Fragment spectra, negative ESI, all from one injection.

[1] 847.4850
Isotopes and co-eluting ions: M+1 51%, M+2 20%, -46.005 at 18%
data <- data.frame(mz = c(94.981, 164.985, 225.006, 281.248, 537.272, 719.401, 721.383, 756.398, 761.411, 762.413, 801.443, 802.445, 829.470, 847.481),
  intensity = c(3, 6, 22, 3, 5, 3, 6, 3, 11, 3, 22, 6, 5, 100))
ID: Neutral losses: C2H6O to 801.443. Elutes at 5.7 min. CE 30.

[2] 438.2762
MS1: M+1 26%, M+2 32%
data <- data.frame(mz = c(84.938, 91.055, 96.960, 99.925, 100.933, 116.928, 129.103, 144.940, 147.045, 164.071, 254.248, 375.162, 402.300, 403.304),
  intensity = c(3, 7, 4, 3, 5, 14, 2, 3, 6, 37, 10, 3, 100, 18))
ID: Tentatively Phe-C16:0, CCCCCCCCCCCCCCCC(=O)NC(Cc1ccccc1)C(=O)O or a related isomer (C25H41NO3, [M+Cl]-). Likely class: Carboxylic acids and derivatives. Confidence 0.52. Elutes at 5.7 min. CE 30.
Candidates for C25H41NO3 [M+Cl]-, with the chance of each: Phe-C16:0, CCCCCCCCCCCCCCCC(=O)NC(Cc1ccccc1)C(=O)O: 52% | none of these: 48%
Peak assignments: 91.055 C7H7- | 147.045 C9H7O2- | 164.071 C9H10NO2- | 254.248 C16H32NO- | 402.300 C25H40NO3- (loss of HCl)

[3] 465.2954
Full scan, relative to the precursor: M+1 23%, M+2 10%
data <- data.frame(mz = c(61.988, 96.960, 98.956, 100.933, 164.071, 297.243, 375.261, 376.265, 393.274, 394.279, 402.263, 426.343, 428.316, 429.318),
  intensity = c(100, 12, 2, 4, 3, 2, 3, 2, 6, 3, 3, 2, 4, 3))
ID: Ranked ion formulas (unconfirmed): C25H41N2O6- 0.24. Elutes at 5.7 min. CE 30.

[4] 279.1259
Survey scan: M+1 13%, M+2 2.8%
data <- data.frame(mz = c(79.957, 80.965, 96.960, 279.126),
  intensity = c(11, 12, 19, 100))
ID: Ion C12H23O5S-, likely [M-H]- of C12H24O5S; structure open. Confidence 0.88. Elutes at 5.7 min. CE 30.
Peak assignments: 80.965 HO3S- | 96.960 HO4S- | 279.126 precursor

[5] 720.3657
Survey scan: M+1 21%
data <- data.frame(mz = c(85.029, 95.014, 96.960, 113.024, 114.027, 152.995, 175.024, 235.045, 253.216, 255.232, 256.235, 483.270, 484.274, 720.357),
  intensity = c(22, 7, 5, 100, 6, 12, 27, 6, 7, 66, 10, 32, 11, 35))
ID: Ion C38H55O13-, likely [M-H]- of C38H56O13; structure open. The selected precursor is its M+1 isotope peak. Confidence 0.85. Elutes at 5.7 min. CE 30.

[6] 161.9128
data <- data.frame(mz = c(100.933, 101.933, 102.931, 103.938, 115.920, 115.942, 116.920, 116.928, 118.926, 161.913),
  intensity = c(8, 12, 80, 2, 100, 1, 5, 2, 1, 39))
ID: Likely inorganic or metal-containing ion. Confidence 0.80. Elutes at 5.7 min. CE 30.

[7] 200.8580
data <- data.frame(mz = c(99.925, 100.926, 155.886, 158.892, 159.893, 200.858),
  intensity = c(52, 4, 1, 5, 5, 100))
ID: Likely inorganic or metal-containing ion. Confidence 0.80. Elutes at 5.7 min. CE 30.

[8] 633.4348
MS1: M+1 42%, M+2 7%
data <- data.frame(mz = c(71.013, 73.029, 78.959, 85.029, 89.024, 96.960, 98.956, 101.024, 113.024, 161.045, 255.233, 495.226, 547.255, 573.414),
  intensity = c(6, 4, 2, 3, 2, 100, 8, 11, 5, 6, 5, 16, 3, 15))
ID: Neutral losses: C2H4O2 to 573.414. Small ions: 161.045 C6H9O5-, 101.024 C4H5O3-, 71.013 C3H3O2-. Elutes at 5.7 min. CE 30.

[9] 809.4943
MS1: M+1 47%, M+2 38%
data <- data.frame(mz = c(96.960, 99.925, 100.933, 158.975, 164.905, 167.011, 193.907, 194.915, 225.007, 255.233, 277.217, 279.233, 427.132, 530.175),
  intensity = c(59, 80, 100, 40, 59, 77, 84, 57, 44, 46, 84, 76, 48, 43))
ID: Not annotated. Elutes at 5.7 min. CE 30.

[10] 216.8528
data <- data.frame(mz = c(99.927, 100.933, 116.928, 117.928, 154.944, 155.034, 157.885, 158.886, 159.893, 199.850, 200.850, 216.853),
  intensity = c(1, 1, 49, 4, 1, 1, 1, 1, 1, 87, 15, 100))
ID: Likely inorganic or metal-containing ion. Confidence 0.80. Elutes at 5.7 min. CE 30.

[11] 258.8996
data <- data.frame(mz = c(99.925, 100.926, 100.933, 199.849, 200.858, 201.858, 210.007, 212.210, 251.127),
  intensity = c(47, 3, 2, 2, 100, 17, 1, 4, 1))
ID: Likely inorganic or metal-containing ion. Confidence 0.80. Elutes at 5.7 min. CE 30.

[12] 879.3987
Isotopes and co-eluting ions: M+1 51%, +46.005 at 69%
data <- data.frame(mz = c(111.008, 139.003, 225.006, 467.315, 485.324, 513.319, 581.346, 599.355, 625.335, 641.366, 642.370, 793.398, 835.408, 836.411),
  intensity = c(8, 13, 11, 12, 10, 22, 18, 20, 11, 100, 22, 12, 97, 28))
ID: Ion formula probably C44H63O18-. Another ion of the same compound would help confirm this. Confidence 0.58. Elutes at 5.7 min. CE 30.
Peak assignments: 111.008 C5H3O3- | 467.315 C30H43O4- | 485.324 C30H45O5- | 513.319 C31H45O6- | 581.346 C35H49O7- | 599.355 C35H51O8- | 625.335 C36H49O9- | 641.366 C37H53O9- | 793.398 C41H61O15- (loss of C3H2O3) | 835.408 C43H63O16- (loss of CO2)

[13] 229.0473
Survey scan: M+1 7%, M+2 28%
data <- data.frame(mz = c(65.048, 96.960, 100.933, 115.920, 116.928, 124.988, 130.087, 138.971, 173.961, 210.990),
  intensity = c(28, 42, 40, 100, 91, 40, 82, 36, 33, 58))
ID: Likely inorganic or metal-containing ion. Confidence 0.80. Elutes at 5.8 min. CE 30.

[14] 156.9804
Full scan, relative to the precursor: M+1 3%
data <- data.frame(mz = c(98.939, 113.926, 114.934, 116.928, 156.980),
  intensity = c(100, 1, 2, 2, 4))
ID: Likely inorganic or metal-containing ion. Confidence 0.80. Elutes at 5.8 min. CE 30.

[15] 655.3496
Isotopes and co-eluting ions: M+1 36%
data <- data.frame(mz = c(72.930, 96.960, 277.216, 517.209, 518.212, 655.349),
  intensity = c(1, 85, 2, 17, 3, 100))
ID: Ranked ion formulas (unconfirmed): C34H55O10S- 0.60. Top candidate: [M-H]- of C34H56O10S. Assuming C34H55O10S-: fragments: 517.209 C24H37O10S-, 96.960 HO4S-. Elutes at 5.8 min. CE 30.

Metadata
Organism: Medicago sativa (alfalfa silage)
Instrument: Thermo Orbitrap Exploris 120
Treatment: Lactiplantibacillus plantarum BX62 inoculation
Method: negative mode
Material: alfalfa silage
Run details: chromatography: Reversed phase; Phenomenex Kinetex HILIC (50 x 2.1 mm, 2.6 μm); factor: BX62 inoculation; sample source: BX62 Silage
Title: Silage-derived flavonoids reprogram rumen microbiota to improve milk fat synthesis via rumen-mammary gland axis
